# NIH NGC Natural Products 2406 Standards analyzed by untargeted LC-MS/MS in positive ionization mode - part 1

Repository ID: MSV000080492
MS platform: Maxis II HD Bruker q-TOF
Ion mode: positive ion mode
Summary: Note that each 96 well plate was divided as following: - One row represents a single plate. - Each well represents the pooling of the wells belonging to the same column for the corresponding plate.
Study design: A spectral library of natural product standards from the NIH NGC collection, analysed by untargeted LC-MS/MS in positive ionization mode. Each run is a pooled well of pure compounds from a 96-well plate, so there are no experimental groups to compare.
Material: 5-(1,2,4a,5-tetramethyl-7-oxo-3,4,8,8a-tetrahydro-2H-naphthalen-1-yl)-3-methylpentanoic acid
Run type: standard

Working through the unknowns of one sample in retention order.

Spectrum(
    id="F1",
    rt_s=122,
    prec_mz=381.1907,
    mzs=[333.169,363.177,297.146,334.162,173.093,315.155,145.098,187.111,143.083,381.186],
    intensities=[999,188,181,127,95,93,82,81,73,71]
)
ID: Best ion formula, uncertain: C20H29O7+. (p = 0.57).
Assigned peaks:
187.111 C13H15O+
297.146 C19H21O3+
333.169 C19H25O5+
363.177 C20H27O6+

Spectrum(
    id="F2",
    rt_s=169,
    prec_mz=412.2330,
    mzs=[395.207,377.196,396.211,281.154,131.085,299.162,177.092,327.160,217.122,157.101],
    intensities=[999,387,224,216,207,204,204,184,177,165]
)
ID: Best ion formula, uncertain: C21H34NO7+. (p = 0.66).
Assigned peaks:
131.085 C10H11+
157.101 C12H13+
177.092 C11H13O2+
217.122 C14H17O2+
281.154 C19H21O2+
299.162 C19H23O3+
327.160 C20H23O4+
377.196 C21H29O6+
395.207 C21H31O7+

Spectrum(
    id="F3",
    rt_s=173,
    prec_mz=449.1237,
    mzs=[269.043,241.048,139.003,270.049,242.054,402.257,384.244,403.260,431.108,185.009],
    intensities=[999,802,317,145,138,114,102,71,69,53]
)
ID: Best ion formula, uncertain: C25H21O8+. (p = 0.58).
Assigned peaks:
185.009 C7H5O6+
241.048 C14H9O4+
269.043 C15H9O5+
431.108 C25H19O7+
Chance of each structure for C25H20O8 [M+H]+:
Scutellaprostin A, COc1cc(C2Oc3cc(O)c4c(=O)cc(-c5ccccc5)oc4c3OC2CO)ccc1O, p=0.38
COc1cc(C2Oc3c(c(O)cc4oc(-c5ccccc5)cc(=O)c34)OC2CO)ccc1O, p=0.04
COc1cc(C2Oc3ccc4c(=O)cc(-c5ccc(O)cc5)oc4c3OC2CO)ccc1O, p=0.03
something else, p=0.55
